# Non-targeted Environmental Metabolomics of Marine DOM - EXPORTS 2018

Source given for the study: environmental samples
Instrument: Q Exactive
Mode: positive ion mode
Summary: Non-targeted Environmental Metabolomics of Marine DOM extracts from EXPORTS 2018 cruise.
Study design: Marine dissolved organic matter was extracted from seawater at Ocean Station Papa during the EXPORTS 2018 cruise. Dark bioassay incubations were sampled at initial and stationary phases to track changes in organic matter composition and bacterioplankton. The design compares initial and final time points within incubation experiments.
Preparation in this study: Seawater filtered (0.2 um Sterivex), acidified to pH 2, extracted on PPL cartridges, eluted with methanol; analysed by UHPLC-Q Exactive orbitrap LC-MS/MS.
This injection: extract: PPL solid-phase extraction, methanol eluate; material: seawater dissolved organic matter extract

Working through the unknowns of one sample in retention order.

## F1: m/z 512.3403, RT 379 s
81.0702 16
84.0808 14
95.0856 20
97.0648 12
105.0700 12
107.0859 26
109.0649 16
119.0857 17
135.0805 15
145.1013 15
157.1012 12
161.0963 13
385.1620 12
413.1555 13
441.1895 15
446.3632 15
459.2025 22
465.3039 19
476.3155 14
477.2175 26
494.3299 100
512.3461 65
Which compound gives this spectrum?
Losses from the precursor: H2O to 494.3299. Tentative formulas, best first: C28H50NO5S+ (72% of fragment height). The first would be C28H49NO5S as [M+H]+. Under C28H50NO5S+: main product ions: 494.3299 C28H48NO4S+, 465.3039 C27H45O4S+, 446.3632 C28H48NO3+, 161.0963 C11H13O+, 157.1012 C12H13+, 145.1013 C11H13+, 135.0805 C9H11O+, 119.0857 C9H11+, 109.0649 C7H9O+, 107.0859 C8H11+, 105.0700 C8H9+, 97.0648 C6H9O+, 95.0856 C7H11+, 84.0808 C5H10N+, 81.0702 C6H9+.

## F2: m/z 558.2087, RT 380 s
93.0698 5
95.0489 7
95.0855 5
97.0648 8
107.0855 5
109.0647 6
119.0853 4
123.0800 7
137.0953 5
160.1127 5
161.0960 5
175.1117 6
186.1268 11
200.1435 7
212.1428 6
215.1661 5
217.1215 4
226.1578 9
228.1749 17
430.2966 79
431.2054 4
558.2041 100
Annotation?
Small ions: 160.1127 C11H14N+, 119.0853 C9H11+, 109.0647 C7H9O+, 107.0855 C8H11+, 97.0648 C6H9O+, 95.0855 C7H11+, 95.0489 C6H7O+, 93.0698 C7H9+.

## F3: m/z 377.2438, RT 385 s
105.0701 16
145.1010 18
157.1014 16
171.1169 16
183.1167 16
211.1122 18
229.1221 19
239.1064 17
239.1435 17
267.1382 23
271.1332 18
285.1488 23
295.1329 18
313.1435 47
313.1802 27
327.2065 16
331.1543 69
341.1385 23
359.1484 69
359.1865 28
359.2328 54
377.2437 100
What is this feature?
Losses from the precursor: H2O to 359.2328. Small ions: 171.1169 C13H15+, 157.1014 C12H13+, 145.1010 C11H13+, 105.0701 C8H9+.

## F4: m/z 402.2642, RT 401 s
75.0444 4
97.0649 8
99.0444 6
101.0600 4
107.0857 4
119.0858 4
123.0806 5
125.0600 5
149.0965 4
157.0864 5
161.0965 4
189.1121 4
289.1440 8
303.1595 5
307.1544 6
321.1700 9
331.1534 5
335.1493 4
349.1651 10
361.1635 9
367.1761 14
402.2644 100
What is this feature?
Small ions: 157.0864 C8H13O3+, 149.0965 C10H13O+, 125.0600 C7H9O2+, 119.0858 C9H11+, 107.0857 C8H11+, 101.0600 C5H9O2+, 99.0444 C5H7O2+, 97.0649 C6H9O+, 75.0444 C3H7O2+.

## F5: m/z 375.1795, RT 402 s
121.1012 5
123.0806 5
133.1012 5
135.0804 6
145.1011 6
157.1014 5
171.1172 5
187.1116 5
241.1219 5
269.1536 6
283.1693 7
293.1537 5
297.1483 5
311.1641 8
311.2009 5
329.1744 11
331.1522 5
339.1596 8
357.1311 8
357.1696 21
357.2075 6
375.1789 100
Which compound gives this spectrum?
Ion formula C21H27O6+; adduct and structure open. This scan alone may not settle the call.
Fragment ions: 375.1789 C21H27O6+ precursor; 357.1696 C21H25O5+ (H2O lost); 339.1596 C21H23O4+ (2 H2O lost); 329.1744 C20H25O4+ (CH2O2 lost); 311.1641 C20H23O3+ (CH2O2 + H2O lost); 297.1483 C19H21O3+ (C2H6O3 lost); 293.1537 C20H21O2+ (CH6O4 lost); 283.1693 C19H23O2+ (C2H4O4 lost); 269.1536 C18H21O2+ (C3H6O4 lost); 241.1219 C16H17O2+ (C5H10O4 lost); 187.1116 C13H15O+ (C8H12O5 lost); 171.1172 C13H15+; 157.1014 C12H13+; 145.1011 C11H13+; 135.0804 C9H11O+; 133.1012 C10H13+; 121.1012 C9H13+

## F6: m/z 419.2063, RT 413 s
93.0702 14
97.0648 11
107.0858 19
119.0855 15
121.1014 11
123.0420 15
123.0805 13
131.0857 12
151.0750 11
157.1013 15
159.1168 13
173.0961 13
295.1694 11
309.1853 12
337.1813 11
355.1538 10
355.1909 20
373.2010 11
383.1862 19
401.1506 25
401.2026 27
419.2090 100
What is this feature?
Ion formula C23H31O7+; adduct and structure open.
Fragment ions: 419.2090 C23H31O7+ precursor; 383.1862 C23H27O5+ (2 H2O lost); 373.2010 C22H29O5+ (CH2O2 lost); 355.1909 C22H27O4+ (CH2O2 + H2O lost); 355.1538 C21H23O5+ (C2H8O2 lost); 337.1813 C22H25O3+ (CH6O4 lost); 309.1853 C21H25O2+ (C2H6O5 lost); 295.1694 C20H23O2+ (C3H8O5 lost); 173.0961 C12H13O+; 159.1168 C12H15+; 157.1013 C12H13+; 151.0750 C9H11O2+; 131.0857 C10H11+; 121.1014 C9H13+; 119.0855 C9H11+; 107.0858 C8H11+; 97.0648 C6H9O+; 93.0702 C7H9+

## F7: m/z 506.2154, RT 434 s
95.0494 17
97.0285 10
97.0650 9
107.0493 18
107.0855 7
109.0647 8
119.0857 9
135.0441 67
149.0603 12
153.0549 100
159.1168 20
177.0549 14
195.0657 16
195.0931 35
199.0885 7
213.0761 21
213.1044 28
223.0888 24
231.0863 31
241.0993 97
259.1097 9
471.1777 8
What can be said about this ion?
Small ions: 159.1168 C12H15+, 153.0549 C8H9O3+, 119.0857 C9H11+, 109.0647 C7H9O+, 107.0855 C8H11+, 107.0493 C7H7O+, 97.0650 C6H9O+, 97.0285 C5H5O2+, 95.0494 C6H7O+. Tentative formulas, best first: C22H37NO10P+ (100% of fragment height).

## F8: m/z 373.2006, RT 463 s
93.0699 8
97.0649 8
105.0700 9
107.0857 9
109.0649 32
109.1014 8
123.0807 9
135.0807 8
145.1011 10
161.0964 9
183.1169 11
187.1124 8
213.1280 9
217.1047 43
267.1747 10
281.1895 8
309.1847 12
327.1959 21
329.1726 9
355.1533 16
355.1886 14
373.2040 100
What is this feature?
Losses from the precursor: CH2O2 to 327.1959, CH2O2 + H2O to 309.1847. Small ions: 145.1011 C11H13+, 135.0807 C9H11O+, 109.1014 C8H13+, 109.0649 C7H9O+, 107.0857 C8H11+, 105.0700 C8H9+, 97.0649 C6H9O+, 93.0699 C7H9+.

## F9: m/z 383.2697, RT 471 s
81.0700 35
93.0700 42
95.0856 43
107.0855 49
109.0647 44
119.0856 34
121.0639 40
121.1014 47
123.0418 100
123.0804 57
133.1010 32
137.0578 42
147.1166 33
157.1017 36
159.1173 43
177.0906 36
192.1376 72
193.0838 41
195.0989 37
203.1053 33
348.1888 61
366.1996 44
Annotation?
Ion formula C24H35N2O2+; adduct and structure open. This scan alone may not settle the call.
Fragment ions: 192.1376 C12H18NO+ (C12H17NO lost); 177.0906 C11H13O2+; 159.1173 C12H15+; 157.1017 C12H13+; 147.1166 C11H15+; 133.1010 C10H13+; 121.1014 C9H13+; 121.0639 C8H9O+; 119.0856 C9H11+; 109.0647 C7H9O+; 107.0855 C8H11+; 95.0856 C7H11+; 93.0700 C7H9+; 81.0700 C6H9+

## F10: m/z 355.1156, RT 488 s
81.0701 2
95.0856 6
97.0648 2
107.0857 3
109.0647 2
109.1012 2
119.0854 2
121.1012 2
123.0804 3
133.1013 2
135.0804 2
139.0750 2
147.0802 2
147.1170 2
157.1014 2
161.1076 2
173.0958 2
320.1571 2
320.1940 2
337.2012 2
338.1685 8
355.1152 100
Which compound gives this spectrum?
Ion formula probably C18H20NaO6+.
Fragment ions: 355.1152 C18H20NaO6+ precursor; 173.0958 C12H13O+ (C6H7NaO5 lost); 157.1014 C12H13+ (C6H7NaO6 lost); 147.1170 C11H15+; 147.0802 C10H11O+; 139.0750 C8H11O2+; 135.0804 C9H11O+; 133.1013 C10H13+; 121.1012 C9H13+; 119.0854 C9H11+; 109.1012 C8H13+; 109.0647 C7H9O+; 107.0857 C8H11+; 97.0648 C6H9O+; 95.0856 C7H11+; 81.0701 C6H9+

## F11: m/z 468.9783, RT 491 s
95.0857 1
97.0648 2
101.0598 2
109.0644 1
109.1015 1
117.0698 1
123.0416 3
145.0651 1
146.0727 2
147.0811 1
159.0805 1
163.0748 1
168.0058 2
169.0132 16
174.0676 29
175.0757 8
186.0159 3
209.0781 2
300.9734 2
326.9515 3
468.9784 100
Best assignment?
Small ions: 101.0598 C5H9O2+, 97.0648 C6H9O+.

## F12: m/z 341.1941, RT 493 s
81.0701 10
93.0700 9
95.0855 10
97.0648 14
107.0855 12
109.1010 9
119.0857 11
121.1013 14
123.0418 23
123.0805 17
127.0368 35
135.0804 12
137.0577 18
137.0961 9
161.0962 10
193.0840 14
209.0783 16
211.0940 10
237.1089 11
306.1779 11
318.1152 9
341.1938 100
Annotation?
Small ions: 137.0961 C9H13O+, 135.0804 C9H11O+, 121.1013 C9H13+, 119.0857 C9H11+, 109.1010 C8H13+, 107.0855 C8H11+, 97.0648 C6H9O+, 95.0855 C7H11+, 93.0700 C7H9+, 81.0701 C6H9+. Tentative formulas, best first: C16H30NaO6+ (91% of fragment height).

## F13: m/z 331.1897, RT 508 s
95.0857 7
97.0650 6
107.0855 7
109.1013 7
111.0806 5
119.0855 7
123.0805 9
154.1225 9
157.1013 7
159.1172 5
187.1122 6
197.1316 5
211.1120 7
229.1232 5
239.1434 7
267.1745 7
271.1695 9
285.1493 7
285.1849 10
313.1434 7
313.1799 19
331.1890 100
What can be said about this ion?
Ion formula probably C20H27O4+.
Fragment ions: 331.1890 C20H27O4+ precursor; 313.1799 C20H25O3+ (H2O lost); 285.1849 C19H25O2+ (CH2O2 lost); 285.1493 C18H21O3+ (C2H6O lost); 271.1695 C18H23O2+ (C2H4O2 lost); 267.1745 C19H23O+ (CH2O2 + H2O lost); 239.1434 C17H19O+ (C3H8O3 lost); 229.1232 C15H17O2+ (C5H10O2 lost); 211.1120 C15H15O+ (C5H12O3 lost); 197.1316 C15H17+ (C5H10O4 lost); 187.1122 C13H15O+ (C7H12O3 lost); 159.1172 C12H15+ (C8H12O4 lost); 157.1013 C12H13+ (C8H14O4 lost); 119.0855 C9H11+; 111.0806 C7H11O+; 109.1013 C8H13+; 107.0855 C8H11+; 97.0650 C6H9O+; 95.0857 C7H11+

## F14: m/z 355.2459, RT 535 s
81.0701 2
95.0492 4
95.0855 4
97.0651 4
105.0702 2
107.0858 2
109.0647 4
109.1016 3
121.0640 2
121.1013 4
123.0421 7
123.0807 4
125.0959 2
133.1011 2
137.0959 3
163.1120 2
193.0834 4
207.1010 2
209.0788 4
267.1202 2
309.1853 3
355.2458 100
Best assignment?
Small ions: 137.0959 C9H13O+, 133.1011 C10H13+, 125.0959 C8H13O+, 121.1013 C9H13+, 109.1016 C8H13+, 109.0647 C7H9O+, 107.0858 C8H11+, 105.0702 C8H9+, 97.0651 C6H9O+, 95.0855 C7H11+, 95.0492 C6H7O+, 81.0701 C6H9+.

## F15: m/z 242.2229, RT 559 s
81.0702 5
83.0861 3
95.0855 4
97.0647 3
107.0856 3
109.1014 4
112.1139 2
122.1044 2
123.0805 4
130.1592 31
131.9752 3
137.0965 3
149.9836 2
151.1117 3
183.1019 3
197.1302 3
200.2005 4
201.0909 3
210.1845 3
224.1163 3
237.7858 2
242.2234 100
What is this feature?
Small ions: 130.1592 C8H20N+, 109.1014 C8H13+, 97.0647 C6H9O+, 95.0855 C7H11+, 83.0861 C6H11+, 81.0702 C6H9+. Tentative formulas, best first: C13H28N3O+ (58% of fragment height).

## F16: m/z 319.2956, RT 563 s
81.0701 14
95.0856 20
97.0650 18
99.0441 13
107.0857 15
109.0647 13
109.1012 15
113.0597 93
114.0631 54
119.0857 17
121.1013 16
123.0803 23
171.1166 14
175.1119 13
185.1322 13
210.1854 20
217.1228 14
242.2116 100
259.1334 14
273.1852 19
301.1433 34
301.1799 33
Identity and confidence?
Small ions: 119.0857 C9H11+, 113.0597 C6H9O2+, 109.1012 C8H13+, 109.0647 C7H9O+, 107.0857 C8H11+, 99.0441 C5H7O2+, 97.0650 C6H9O+, 95.0856 C7H11+, 81.0701 C6H9+.

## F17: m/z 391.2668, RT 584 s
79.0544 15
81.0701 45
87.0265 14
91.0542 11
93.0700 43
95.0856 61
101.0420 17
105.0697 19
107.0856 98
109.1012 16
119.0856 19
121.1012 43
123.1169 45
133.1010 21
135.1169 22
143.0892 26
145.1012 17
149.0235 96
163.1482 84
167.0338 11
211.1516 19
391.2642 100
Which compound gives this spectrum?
Small ions: 163.1482 C12H19+, 145.1012 C11H13+, 135.1169 C10H15+, 133.1010 C10H13+, 123.1169 C9H15+, 121.1012 C9H13+, 119.0856 C9H11+, 109.1012 C8H13+, 107.0856 C8H11+, 105.0697 C8H9+, 95.0856 C7H11+, 93.0700 C7H9+, 91.0542 C7H7+, 81.0701 C6H9+, 79.0544 C6H7+.

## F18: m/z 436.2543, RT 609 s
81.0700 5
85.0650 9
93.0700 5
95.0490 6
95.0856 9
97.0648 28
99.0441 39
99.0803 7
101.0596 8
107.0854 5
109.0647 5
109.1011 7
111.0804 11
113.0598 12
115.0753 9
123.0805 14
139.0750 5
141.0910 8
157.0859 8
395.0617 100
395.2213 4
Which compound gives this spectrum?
C20H38NO9+; most likely C20H34O9 as [M+NH4]+. No structure assigned.
Fragment ions: 157.0859 C8H13O3+; 141.0910 C8H13O2+; 139.0750 C8H11O2+; 115.0753 C6H11O2+; 113.0598 C6H9O2+; 111.0804 C7H11O+; 109.1011 C8H13+; 109.0647 C7H9O+; 107.0854 C8H11+; 101.0596 C5H9O2+; 99.0803 C6H11O+; 99.0441 C5H7O2+; 97.0648 C6H9O+; 95.0856 C7H11+; 95.0490 C6H7O+; 93.0700 C7H9+; 85.0650 C5H9O+; 81.0700 C6H9+

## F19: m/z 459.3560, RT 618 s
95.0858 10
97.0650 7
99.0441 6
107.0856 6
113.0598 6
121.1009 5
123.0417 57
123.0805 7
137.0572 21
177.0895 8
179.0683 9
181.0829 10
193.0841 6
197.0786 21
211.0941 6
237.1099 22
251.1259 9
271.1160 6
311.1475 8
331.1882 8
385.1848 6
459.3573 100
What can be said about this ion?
Small ions: 121.1009 C9H13+, 113.0598 C6H9O2+, 107.0856 C8H11+, 99.0441 C5H7O2+, 97.0650 C6H9O+, 95.0858 C7H11+.

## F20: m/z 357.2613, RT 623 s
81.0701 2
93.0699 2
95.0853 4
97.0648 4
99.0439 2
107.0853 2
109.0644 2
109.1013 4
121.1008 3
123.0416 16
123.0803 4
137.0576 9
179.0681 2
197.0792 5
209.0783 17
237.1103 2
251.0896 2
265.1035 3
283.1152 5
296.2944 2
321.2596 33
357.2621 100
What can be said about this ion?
Small ions: 121.1008 C9H13+, 109.1013 C8H13+, 107.0853 C8H11+, 99.0439 C5H7O2+, 97.0648 C6H9O+, 95.0853 C7H11+, 93.0699 C7H9+, 81.0701 C6H9+.

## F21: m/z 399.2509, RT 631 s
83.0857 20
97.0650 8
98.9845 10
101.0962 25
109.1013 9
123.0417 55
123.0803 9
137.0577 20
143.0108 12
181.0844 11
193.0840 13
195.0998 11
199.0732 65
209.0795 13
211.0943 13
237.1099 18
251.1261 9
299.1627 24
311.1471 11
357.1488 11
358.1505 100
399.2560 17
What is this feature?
Ion formula probably C18H40O7P+.

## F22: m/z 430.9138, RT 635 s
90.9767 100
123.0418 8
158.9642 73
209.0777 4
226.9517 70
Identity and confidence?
Likely salt cluster ion: C6H6O12Na7+.
